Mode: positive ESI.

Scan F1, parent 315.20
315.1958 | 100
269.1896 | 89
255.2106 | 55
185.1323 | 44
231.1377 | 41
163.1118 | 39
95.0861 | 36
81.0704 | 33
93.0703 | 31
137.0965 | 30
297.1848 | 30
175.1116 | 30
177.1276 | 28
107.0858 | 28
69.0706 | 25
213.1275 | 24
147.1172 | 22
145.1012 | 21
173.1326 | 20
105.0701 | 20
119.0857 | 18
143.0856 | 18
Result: Small ions: 137.0965 C9H13O+, 107.0858 C8H11+, 95.0861 C7H11+, 93.0703 C7H9+, 81.0704 C6H9+. Elutes at 4.3 min.

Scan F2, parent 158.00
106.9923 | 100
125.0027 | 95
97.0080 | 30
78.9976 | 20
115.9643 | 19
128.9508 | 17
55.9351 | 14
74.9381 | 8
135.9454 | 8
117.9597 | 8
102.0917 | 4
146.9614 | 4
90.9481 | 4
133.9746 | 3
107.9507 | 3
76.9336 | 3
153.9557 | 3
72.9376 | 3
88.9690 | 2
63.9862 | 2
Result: Likely inorganic or metal-containing ion. This scan alone may not settle the call. Elutes at 4.3 min.

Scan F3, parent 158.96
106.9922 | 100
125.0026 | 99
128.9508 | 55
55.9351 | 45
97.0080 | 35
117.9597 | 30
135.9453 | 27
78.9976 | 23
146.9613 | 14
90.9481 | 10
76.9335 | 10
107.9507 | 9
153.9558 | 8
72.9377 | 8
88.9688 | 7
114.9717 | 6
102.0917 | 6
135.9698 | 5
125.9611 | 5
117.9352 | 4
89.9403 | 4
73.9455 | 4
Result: Probably not a sample metabolite as such: calcium adduct ion, CaC4H2NO2Na+. Elutes at 4.3 min.

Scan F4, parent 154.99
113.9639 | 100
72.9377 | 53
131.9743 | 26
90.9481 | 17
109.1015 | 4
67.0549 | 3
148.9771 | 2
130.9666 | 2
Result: Likely inorganic or metal-containing ion. Elutes at 4.3 min.

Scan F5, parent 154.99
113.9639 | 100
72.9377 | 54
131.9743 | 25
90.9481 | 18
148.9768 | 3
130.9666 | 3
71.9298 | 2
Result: Likely inorganic or metal-containing ion. Elutes at 4.4 min.

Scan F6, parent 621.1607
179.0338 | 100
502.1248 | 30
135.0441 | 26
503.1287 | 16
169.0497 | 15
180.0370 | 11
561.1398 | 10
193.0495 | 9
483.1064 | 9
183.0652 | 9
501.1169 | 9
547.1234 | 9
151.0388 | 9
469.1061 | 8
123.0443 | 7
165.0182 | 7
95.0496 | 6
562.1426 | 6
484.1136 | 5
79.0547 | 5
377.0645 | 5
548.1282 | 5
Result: Small ions: 123.0443 C7H7O2+, 95.0496 C6H7O+, 79.0547 C6H7+. Elutes at 4.4 min.

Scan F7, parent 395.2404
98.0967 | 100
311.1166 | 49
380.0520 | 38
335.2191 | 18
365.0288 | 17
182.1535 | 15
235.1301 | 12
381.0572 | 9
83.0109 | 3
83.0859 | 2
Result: Small ions: 98.0967 C6H12N+. Elutes at 4.4 min.

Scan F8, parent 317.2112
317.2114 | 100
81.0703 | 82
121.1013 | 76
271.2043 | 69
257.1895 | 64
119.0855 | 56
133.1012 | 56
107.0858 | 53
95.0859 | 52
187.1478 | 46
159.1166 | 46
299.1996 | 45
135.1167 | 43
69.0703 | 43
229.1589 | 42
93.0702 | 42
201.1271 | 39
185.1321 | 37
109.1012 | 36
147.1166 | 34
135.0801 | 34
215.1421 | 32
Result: Small ions: 159.1166 C12H15+, 119.0855 C9H11+, 107.0858 C8H11+, 95.0859 C7H11+, 81.0703 C6H9+. Elutes at 4.4 min.

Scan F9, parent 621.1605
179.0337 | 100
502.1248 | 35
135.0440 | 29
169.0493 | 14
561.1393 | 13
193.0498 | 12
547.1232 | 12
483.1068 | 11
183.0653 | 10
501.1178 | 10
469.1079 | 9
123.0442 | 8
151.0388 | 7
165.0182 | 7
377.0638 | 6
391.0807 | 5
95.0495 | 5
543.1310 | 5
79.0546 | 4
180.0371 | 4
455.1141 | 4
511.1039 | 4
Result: Small ions: 123.0442 C7H7O2+. Elutes at 4.4 min.

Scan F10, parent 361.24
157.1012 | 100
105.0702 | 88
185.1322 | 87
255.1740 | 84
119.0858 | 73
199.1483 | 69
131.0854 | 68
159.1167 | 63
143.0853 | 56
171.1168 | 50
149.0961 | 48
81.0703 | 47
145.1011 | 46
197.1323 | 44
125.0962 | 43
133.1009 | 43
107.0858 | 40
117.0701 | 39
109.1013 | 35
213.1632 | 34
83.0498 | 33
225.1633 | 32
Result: Small ions: 159.1167 C12H15+, 157.1012 C12H13+, 131.0854 C10H11+, 119.0858 C9H11+, 105.0702 C8H9+. Elutes at 4.4 min.

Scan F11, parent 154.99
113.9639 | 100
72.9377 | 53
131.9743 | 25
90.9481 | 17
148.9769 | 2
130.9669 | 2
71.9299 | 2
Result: Likely inorganic or metal-containing ion. Elutes at 4.4 min.

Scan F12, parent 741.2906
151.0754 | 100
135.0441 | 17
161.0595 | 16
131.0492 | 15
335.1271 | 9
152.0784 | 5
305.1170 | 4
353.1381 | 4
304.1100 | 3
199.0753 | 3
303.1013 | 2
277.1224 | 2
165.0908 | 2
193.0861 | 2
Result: Unknown. Elutes at 4.4 min.

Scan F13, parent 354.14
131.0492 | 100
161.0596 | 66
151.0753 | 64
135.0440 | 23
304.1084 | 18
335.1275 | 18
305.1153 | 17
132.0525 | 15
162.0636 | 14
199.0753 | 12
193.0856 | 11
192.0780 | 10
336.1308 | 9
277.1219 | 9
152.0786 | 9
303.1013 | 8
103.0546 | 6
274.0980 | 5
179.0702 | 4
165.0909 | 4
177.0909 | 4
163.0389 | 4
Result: Probably not a sample metabolite as such: calcium adduct ion, CaC14H26N4O2S+. Elutes at 4.4 min.

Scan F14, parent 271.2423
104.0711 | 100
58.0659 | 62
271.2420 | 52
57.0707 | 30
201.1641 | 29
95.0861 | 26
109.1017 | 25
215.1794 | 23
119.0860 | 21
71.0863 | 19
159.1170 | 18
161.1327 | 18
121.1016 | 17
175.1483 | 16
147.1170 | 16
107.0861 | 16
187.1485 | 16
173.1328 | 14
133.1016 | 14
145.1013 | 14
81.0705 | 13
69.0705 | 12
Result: Small ions: 119.0860 C9H11+, 109.1017 C8H13+, 95.0861 C7H11+, 58.0659 C3H8N+, 57.0707 C4H9+. Elutes at 4.5 min.

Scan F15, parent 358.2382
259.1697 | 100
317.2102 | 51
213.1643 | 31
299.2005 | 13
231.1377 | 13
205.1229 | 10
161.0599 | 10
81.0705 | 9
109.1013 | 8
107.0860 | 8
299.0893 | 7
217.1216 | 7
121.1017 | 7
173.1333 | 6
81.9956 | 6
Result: Small ions: 173.1333 C13H17+, 109.1013 C8H13+, 107.0860 C8H11+, 81.0705 C6H9+. Elutes at 4.5 min.

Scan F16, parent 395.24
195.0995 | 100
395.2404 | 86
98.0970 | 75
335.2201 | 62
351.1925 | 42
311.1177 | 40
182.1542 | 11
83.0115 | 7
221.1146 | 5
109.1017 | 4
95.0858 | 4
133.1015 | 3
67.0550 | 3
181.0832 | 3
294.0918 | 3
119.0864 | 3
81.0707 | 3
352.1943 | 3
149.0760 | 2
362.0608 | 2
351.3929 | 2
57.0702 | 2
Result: Small ions: 98.0970 C6H12N+. Elutes at 4.5 min.

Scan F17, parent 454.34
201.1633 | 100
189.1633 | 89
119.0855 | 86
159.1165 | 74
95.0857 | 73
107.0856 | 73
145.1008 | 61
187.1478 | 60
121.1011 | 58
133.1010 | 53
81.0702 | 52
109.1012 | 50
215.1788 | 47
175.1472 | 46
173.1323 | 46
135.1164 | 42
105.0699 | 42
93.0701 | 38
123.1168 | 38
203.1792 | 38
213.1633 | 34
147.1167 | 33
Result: Composition C30H45O3+; not identified further. Class: Prenol lipids. The selected precursor is its M+1 isotope peak. Elutes at 4.5 min.

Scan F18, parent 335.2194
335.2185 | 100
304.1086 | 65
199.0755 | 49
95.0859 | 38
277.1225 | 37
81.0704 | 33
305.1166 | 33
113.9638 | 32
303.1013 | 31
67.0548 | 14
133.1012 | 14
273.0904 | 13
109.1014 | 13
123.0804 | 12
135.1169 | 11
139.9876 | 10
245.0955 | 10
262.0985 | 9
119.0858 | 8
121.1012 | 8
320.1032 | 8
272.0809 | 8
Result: Small ions: 119.0858 C9H11+, 109.1014 C8H13+, 95.0859 C7H11+, 81.0704 C6H9+, 67.0548 C5H7+. Elutes at 4.6 min.

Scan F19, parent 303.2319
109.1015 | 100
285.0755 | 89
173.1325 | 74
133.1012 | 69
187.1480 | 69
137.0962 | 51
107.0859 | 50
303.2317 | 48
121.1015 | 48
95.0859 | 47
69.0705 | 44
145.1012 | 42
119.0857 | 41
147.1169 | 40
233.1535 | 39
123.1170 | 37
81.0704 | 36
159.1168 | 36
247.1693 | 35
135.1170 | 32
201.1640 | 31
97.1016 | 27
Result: Small ions: 173.1325 C13H17+, 137.0962 C9H13O+, 109.1015 C8H13+, 107.0859 C8H11+, 95.0859 C7H11+. Elutes at 4.6 min.

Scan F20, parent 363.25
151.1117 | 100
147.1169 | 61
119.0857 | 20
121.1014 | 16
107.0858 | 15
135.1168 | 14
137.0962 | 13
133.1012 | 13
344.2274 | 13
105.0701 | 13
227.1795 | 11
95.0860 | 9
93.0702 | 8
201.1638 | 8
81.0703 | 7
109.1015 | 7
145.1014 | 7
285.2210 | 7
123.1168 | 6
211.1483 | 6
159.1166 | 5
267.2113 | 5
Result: Small ions: 147.1169 C11H15+, 137.0962 C9H13O+, 119.0857 C9H11+, 107.0858 C8H11+, 105.0701 C8H9+. Elutes at 4.6 min.

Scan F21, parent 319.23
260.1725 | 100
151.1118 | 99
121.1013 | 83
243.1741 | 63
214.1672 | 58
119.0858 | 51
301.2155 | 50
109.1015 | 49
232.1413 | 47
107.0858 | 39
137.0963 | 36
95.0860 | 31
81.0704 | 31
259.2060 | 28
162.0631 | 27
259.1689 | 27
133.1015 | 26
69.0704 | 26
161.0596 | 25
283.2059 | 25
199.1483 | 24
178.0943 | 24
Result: Small ions: 119.0858 C9H11+, 109.1015 C8H13+, 107.0858 C8H11+, 95.0860 C7H11+, 81.0704 C6H9+. Elutes at 4.6 min.

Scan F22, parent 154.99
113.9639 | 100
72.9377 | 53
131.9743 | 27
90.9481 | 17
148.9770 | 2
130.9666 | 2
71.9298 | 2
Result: Likely inorganic or metal-containing ion. Elutes at 4.6 min.

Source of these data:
Organism or sample type: Euphorbiaceae
MS platform: Q-Exactive Plus
Preparation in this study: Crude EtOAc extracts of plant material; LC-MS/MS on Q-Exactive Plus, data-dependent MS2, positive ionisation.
Material: plant crude extract
Setting: New Caledonia
Method: Q-Exactive Plus, ddMS2, positive mode
Extract: ethyl acetate
Study: New Caledonian Euphorbiaceae part2
Repository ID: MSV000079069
